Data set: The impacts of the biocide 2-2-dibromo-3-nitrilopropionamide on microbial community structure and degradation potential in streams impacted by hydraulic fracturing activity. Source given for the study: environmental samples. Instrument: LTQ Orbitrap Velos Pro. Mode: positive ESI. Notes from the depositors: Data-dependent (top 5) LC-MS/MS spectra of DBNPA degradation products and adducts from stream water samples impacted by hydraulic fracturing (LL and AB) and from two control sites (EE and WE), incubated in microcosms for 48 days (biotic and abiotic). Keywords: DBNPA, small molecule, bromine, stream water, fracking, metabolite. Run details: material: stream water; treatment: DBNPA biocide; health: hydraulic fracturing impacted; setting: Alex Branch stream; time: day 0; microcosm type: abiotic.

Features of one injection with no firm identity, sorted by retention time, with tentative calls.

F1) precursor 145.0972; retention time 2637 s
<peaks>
58.0646 (7) [C3H8N+ loss of C3H5NO2]
67.9952 (3)
73.8995 (3)
74.9224 (4)
99.8503 (4)
100.1121 (26)
117.0701 (10)
120.0237 (9)
120.0981 (4)
127.0506 (4)
128.0707 (100) [C6H10NO2+ loss of NH3]
128.1438 (9)
</peaks>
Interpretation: [M+H]+ of C6H12N2O2; best candidate, uncertain: Adipamide, NC(=O)CCCCC(N)=O. Confidence 0.63.
Possible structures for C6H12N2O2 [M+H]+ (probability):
  Adipamide, NC(=O)CCCCC(N)=O (63%)
  other (37%)

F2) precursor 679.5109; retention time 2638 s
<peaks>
209.1656 (2)
326.2813 (3) [C18H36N3O2+]
336.2292 (5) [C18H30N3O3+]
337.2134 (1)
435.3346 (12) [C24H43N4O3+]
436.3185 (4) [C24H42N3O4+]
452.3611 (6) [C24H46N5O3+]
453.3449 (3) [C24H45N4O4+]
562.3979 (4) [C30H52N5O5+]
569.4767 (2)
643.4931 (4) [C36H63N6O4+ loss of 2 H2O]
661.5036 (66) [C36H65N6O5+ loss of H2O]
662.5071 (19)
679.5131 (100) [precursor]
</peaks>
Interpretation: [M+H]+ of C36H66N6O6; best candidate, uncertain: O=C1CCCCC(=O)NCCCCCCNC(=O)CCCCC(=O)NCCCCCCNC(=O)CCCCC(=O)NCCCCCCN1. Confidence 0.63.
Possible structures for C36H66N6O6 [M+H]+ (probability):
  O=C1CCCCC(=O)NCCCCCCNC(=O)CCCCC(=O)NCCCCCCNC(=O)CCCCC(=O)NCCCCCCN1 (63%)
  other (37%)

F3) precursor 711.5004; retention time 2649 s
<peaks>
337.2134 (12)
358.2713 (9) [C18H36N3O4+]
453.3454 (7) [C24H45N4O4+]
468.3086 (9) [C24H42N3O6+]
470.3718 (18)
562.3986 (6)
563.3815 (10)
580.4092 (26)
581.3842 (6) [C34H51N3O5+•]
584.4405 (9)
693.4937 (30) [C36H65N6O7+ loss of H2O]
694.4783 (13) [C36H64N5O8+ loss of NH3]
695.4799 (6)
711.5039 (100) [precursor]
</peaks>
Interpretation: Ion C36H67N6O8+, likely [M+H]+ of C36H66N6O8; structure open. Confidence 0.83.

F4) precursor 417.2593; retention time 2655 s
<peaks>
209.1650 (5) [C12H21N2O+]
227.1756 (2)
257.1863 (3)
259.2017 (74) [C13H27N2O3+]
307.2017 (4) [C17H27N2O3+]
309.2538 (2)
325.2122 (3)
335.2443 (5) [C17H35O6+ loss of C3H2N2O]
339.2280 (11) [C18H31N2O4+ loss of C2H6O3]
353.2072 (14) [C18H29N2O5+ loss of C2H8O2]
367.2230 (5) [C19H31N2O5+ loss of CH6O2]
385.2335 (100) [C19H33N2O6+ loss of CH4O]
399.2490 (59) [C20H35N2O6+ loss of H2O]
417.2596 (8) [precursor]
</peaks>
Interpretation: Best ion formula, uncertain: C20H37N2O7+. Confidence 0.54.

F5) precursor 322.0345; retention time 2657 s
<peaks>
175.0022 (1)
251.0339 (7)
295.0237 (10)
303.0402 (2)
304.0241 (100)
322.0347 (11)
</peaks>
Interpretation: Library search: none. Candidate ion formulas, none certain: C9H12N3O8S+, score 0.26; C12H13NNaO6S+, score 0.11. Mass differences fit H2O to 304.0241.

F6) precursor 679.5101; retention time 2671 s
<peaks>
209.1650 (2)
326.2803 (3) [C18H36N3O2+]
336.2283 (4) [C18H30N3O3+]
435.3334 (10) [C24H43N4O3+]
436.3174 (4) [C24H42N3O4+]
452.3599 (6) [C24H46N5O3+]
453.3434 (3) [C24H45N4O4+]
562.3962 (4) [C30H52N5O5+]
569.4751 (2)
643.4915 (4) [C36H63N6O4+ loss of 2 H2O]
661.5018 (52) [C36H65N6O5+ loss of H2O]
662.5053 (17)
663.5098 (2)
679.5112 (100) [precursor]
</peaks>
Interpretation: [M+H]+ of C36H66N6O6; best candidate, uncertain: O=C1CCCCC(=O)NCCCCCCNC(=O)CCCCC(=O)NCCCCCCNC(=O)CCCCC(=O)NCCCCCCN1. Confidence 0.63.
Possible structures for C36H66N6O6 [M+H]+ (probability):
  O=C1CCCCC(=O)NCCCCCCNC(=O)CCCCC(=O)NCCCCCCNC(=O)CCCCC(=O)NCCCCCCN1 (63%)
  other (37%)

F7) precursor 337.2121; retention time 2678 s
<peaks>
111.0440 (5) [C6H7O2+]
112.0757 (1)
128.0706 (3)
140.0706 (3)
182.1540 (8) [C11H20NO+]
210.1488 (100) [C12H20NO2+]
211.1521 (6)
227.1754 (2)
293.2223 (2)
309.2171 (1)
337.2121 (19) [precursor]
</peaks>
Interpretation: Ion C18H29N2O4+, likely [M+H]+ of C18H28N2O4; structure open. Confidence 0.74.

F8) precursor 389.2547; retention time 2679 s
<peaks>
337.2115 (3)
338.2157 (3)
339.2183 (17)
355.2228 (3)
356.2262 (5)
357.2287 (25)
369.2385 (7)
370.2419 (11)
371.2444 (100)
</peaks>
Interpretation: Best ion formula, uncertain: C19H35N2O6+. What was isolated is the M+2 isotope of that ion.

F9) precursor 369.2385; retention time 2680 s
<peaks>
210.1489 (24) [C12H20NO2+]
211.1522 (3)
227.1755 (6) [C12H23N2O2+]
228.1595 (8) [C12H22NO3+]
242.1751 (10) [C13H24NO3+]
243.1786 (1)
337.2120 (100) [C18H29N2O4+ loss of CH4O]
338.2154 (25)
351.0692 (4)
</peaks>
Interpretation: Ion C19H33N2O5+, likely [M+H]+ of C19H32N2O5; structure open. Confidence 0.74.

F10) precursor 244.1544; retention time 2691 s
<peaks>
84.0807 (7) [C5H10N+]
100.1121 (2)
194.1178 (2)
209.1649 (21)
210.1491 (4)
211.1523 (6)
212.1282 (48) [C11H18NO3+ loss of CH4O]
212.1553 (20)
226.1071 (3)
226.1439 (100) [C12H20NO3+ loss of H2O]
226.1652 (3)
227.1473 (9)
227.1756 (21)
230.0520 (2)
</peaks>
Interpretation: Best ion formula, uncertain: C12H22NO4+. Confidence 0.74.

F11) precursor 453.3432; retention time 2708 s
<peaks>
209.1662 (17) [C12H21N2O+]
210.1503 (5) [C12H20NO2+]
226.1928 (9)
228.1608 (1)
326.2823 (2)
335.2465 (2)
336.2302 (16)
337.2337 (1)
343.3090 (2)
417.3254 (4)
435.3359 (100) [C24H43N4O3+ loss of H2O]
436.3392 (27)
453.3462 (77) [precursor]
</peaks>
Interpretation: [M+H]+ of C24H44N4O4; best candidate, uncertain: O=C1CCCCC(=O)NCCCCCCNC(=O)CCCCC(=O)NCCCCCCN1. Confidence 0.65.
Possible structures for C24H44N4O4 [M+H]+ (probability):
  O=C1CCCCC(=O)NCCCCCCNC(=O)CCCCC(=O)NCCCCCCN1 (65%)
  O=C1CCCCCNC(=O)CCCCCNC(=O)CCCCCNC(=O)CCCCCN1 (8%)
  other (27%)

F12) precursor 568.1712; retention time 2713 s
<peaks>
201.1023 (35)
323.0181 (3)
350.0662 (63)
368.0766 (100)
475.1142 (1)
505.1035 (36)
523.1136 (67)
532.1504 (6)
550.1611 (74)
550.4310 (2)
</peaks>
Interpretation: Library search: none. Candidate ion formulas, none certain: C31H26N3O8+, score 0.24. Mass differences fit H2O to 550.1611, C2H7N to 523.1136.

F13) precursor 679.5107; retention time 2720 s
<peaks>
209.1665 (3)
326.2827 (2) [C23H36N+]
336.2307 (5)
435.3365 (17) [C26H45NO4+•]
436.3400 (5)
452.3631 (5)
453.3463 (2) [C24H45N4O4+]
453.3666 (1)
471.3578 (1) [C29H47N2O3+]
562.3995 (2)
643.4963 (2)
661.5071 (7)
662.5103 (4) [C36H66N6O5+•]
679.5160 (100) [precursor]
</peaks>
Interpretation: Ion C36H67N6O6+, likely [M+H]+ of C36H66N6O6; structure open. Confidence 0.75.
Possible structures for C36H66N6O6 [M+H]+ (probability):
  O=C1CCCCC(=O)NCCCCCCNC(=O)CCCCC(=O)NCCCCCCNC(=O)CCCCC(=O)NCCCCCCN1 (16%)
  other (84%)

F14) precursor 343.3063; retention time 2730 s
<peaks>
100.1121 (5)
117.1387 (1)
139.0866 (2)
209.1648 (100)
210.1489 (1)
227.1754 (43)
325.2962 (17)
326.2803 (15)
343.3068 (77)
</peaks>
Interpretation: Composition C18H39N4O2+; not identified further.

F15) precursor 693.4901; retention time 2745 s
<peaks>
336.2303 (12)
337.2143 (15)
435.3359 (7) [C24H43N4O3+]
436.3199 (8) [C24H42N3O4+]
449.3150 (7) [C24H41N4O4+]
453.3466 (19)
467.3257 (7) [C24H43N4O5+]
562.3998 (24)
563.3829 (15)
566.4310 (8)
580.4105 (52)
675.4847 (100) [C36H63N6O6+ loss of H2O]
676.4893 (21)
693.4949 (55) [precursor]
</peaks>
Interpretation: Best ion formula, uncertain: C36H65N6O7+. Confidence 0.55.

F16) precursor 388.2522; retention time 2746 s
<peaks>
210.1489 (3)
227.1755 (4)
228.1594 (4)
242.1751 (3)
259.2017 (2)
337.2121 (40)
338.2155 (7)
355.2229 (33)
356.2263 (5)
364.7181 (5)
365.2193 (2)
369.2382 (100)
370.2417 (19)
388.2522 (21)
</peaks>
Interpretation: Ion C19H35N2O6+, likely [M+H]+ of C19H34N2O6; structure open. What was isolated is the M+1 isotope of that ion. Confidence 0.84.

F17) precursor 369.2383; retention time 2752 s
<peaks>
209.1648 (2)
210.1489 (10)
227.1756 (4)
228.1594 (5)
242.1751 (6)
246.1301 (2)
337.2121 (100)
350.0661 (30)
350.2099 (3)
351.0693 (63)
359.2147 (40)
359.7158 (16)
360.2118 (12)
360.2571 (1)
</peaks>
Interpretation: Best ion formula, uncertain: C19H33N2O5+. Some main peaks are unassigned, so the spectrum may be mixed.

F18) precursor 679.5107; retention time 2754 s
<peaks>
209.1665 (2)
326.2828 (3) [C23H36N+]
336.2308 (5)
435.3366 (11) [C26H45NO4+•]
436.3207 (4) [C26H44O5+•]
452.3632 (8)
453.3465 (2) [C24H45N4O4+]
453.3676 (2)
562.3998 (4)
643.4962 (3)
644.4997 (2)
661.5068 (19)
662.5103 (9)
679.5161 (100) [precursor]
</peaks>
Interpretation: Ion C36H67N6O6+, likely [M+H]+ of C36H66N6O6; structure open. Confidence 0.75.
Possible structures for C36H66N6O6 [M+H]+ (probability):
  O=C1CCCCC(=O)NCCCCCCNC(=O)CCCCC(=O)NCCCCCCNC(=O)CCCCC(=O)NCCCCCCN1 (17%)
  other (83%)

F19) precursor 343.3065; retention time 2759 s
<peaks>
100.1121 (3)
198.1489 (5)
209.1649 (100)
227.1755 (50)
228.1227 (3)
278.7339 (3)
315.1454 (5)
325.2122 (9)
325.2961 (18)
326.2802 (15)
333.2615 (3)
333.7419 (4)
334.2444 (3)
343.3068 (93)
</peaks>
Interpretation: Composition C18H39N4O2+; not identified further.

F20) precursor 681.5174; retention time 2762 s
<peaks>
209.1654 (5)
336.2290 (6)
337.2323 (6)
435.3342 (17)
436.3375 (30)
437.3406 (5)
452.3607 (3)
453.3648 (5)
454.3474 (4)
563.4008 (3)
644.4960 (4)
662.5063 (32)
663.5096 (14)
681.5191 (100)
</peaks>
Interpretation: Best ion formula, uncertain: C36H67N6O6+. What was isolated is the M+2 isotope of that ion. Confidence 0.68.

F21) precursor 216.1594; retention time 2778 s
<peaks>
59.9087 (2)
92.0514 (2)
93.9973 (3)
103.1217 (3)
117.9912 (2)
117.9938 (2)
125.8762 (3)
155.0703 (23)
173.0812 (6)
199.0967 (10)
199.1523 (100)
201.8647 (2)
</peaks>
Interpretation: Composition C11H22NO3+; not identified further. This ion alone may not settle the call. Some main peaks are unassigned, so the spectrum may be mixed.

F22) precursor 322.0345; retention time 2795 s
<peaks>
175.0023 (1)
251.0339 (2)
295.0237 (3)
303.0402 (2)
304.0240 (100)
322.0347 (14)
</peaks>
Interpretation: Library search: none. Candidate ion formulas, none certain: C9H12N3O8S+, score 0.26; C12H13NNaO6S+, score 0.11. Mass differences fit H2O to 304.0240.

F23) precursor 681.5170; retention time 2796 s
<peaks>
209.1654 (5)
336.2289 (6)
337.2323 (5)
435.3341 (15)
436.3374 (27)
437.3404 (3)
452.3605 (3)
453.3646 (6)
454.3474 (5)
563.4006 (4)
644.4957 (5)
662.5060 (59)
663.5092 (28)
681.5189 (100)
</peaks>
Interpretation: Best ion formula, uncertain: C36H67N6O6+. What was isolated is the M+2 isotope of that ion. Confidence 0.57.

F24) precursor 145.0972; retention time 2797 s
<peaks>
63.0425 (3)
65.9691 (4)
79.8964 (3)
81.0717 (3)
87.0361 (3)
97.9986 (5)
100.0759 (5) [C5H10NO+ loss of CH3NO]
100.1121 (52)
111.0443 (4)
116.9951 (4)
117.0699 (8)
128.0707 (100) [C6H10NO2+ loss of NH3]
128.1073 (4)
128.1435 (16)
</peaks>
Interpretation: [M+H]+ of C6H12N2O2; best candidate, uncertain: Adipamide, NC(=O)CCCCC(N)=O. Confidence 0.64.
Possible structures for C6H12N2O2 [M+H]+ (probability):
  Adipamide, NC(=O)CCCCC(N)=O (64%)
  other (36%)

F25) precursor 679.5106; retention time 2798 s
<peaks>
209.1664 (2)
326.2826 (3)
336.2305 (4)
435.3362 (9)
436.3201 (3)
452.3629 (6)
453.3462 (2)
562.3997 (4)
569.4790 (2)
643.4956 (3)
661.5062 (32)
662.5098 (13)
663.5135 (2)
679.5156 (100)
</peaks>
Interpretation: Best ion formula, uncertain: C36H67N6O6+.

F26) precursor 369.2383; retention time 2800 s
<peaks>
210.1490 (12) [C12H20NO2+]
227.1755 (4) [C12H23N2O2+]
228.1595 (5) [C12H22NO3+]
242.1752 (6) [C13H24NO3+]
323.0381 (1)
337.2122 (100) [C18H29N2O4+ loss of CH4O]
350.0662 (29)
351.0692 (67)
351.2264 (1)
359.2146 (5)
359.7159 (2)
360.2117 (2)
360.2568 (1)
369.2370 (1) [precursor]
</peaks>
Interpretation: Best ion formula, uncertain: C19H33N2O5+. Confidence 0.61.

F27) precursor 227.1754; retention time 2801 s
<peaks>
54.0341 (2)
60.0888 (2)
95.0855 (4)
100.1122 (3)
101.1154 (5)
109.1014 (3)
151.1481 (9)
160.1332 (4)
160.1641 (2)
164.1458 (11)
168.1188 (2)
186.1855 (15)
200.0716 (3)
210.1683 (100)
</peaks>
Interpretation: Best ion formula, uncertain: C12H23N2O2+. The call may need more than this one scan. Some main peaks are unassigned, so the spectrum may be mixed.

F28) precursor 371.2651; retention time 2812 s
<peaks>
210.1490 (2)
227.1755 (5) [C12H23N2O2+]
244.2021 (14) [C12H26N3O2+]
336.2283 (11) [C18H30N3O3+ loss of H2O + NH3]
337.2122 (41)
338.2157 (1)
339.2181 (2)
353.2552 (6) [C18H33N4O3+ loss of H2O]
354.2386 (100) [C18H32N3O4+ loss of NH3]
371.2653 (2) [precursor]
</peaks>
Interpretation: Tentatively N'-[6-[(6-amino-6-oxohexanoyl)amino]hexyl]hexanediamide, NC(=O)CCCCC(=O)NCCCCCCNC(=O)CCCCC(N)=O or a related isomer (C18H34N4O4, [M+H]+). Confidence 0.50.
Possible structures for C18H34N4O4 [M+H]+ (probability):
  N'-[6-[(6-amino-6-oxohexanoyl)amino]hexyl]hexanediamide, NC(=O)CCCCC(=O)NCCCCCCNC(=O)CCCCC(N)=O (39%)
  other (61%)

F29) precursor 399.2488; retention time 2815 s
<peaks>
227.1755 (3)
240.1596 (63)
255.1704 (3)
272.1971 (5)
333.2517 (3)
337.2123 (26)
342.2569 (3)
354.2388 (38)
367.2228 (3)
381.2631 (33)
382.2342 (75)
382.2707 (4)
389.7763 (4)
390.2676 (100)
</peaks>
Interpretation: Best ion formula, uncertain: C20H35N2O6+. Some main peaks are unassigned, so the spectrum may be mixed.
